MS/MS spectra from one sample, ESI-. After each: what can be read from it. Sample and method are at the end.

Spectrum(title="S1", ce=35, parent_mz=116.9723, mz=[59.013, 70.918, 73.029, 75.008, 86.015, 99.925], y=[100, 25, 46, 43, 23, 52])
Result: Unknown. RT 14.9 min.

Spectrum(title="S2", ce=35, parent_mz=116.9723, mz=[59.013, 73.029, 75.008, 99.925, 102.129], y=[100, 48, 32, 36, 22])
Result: No confident match or formula. The spectrum may be mixed. RT 15.4 min.

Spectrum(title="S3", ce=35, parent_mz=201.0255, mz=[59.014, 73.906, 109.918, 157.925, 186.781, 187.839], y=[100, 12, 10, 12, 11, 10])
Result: Likely inorganic or metal-containing ion. Estimated probability 0.65. RT 15.7 min.

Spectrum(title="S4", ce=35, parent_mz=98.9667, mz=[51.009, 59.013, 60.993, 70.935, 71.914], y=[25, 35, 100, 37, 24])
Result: Mass differences fit C2H4 to 70.935. RT 15.8 min.

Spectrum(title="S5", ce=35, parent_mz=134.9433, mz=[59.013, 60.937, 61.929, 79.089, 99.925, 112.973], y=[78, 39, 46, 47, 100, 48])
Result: Likely inorganic or metal-containing ion. Estimated probability 0.65. The spectrum may be mixed. RT 15.9 min.

Spectrum(title="S6", ce=35, parent_mz=117.0192, z="1-", mz=[59.013, 75.008, 99.925, 102.023], y=[100, 46, 50, 24], annotation=["C2H3O2-", "C2H3O3-", "", ""])
Result: Ion formula probably C4H5O4-. Estimated probability 0.79. The spectrum may be mixed. RT 19.0 min.

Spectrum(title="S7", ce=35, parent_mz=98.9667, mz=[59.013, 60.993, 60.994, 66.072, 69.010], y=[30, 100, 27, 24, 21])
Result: No annotation. RT 20.2 min.

Spectrum(title="S8", ce=35, parent_mz=143.0712, mz=[59.014, 80.917], y=[100, 6], annotation=["C2H3O2-", ""])
Result: C7H11O3-; most likely C7H12O3 as [M-H]-. No structure assigned. Estimated probability 0.84. The spectrum may be mixed. RT 20.3 min.

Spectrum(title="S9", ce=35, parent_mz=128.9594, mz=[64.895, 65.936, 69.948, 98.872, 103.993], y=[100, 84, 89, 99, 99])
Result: Likely inorganic or metal-containing ion. Estimated probability 0.65. RT 22.6 min.

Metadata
Organism: Vibrio cholerae
Instrument: Thermo Fusion Orbitrap
Genotype: wild type
Material: bacterial cells
Strain: N16961 background
Method: hilic neg
Sample: sample source: Bacterial origin
Title: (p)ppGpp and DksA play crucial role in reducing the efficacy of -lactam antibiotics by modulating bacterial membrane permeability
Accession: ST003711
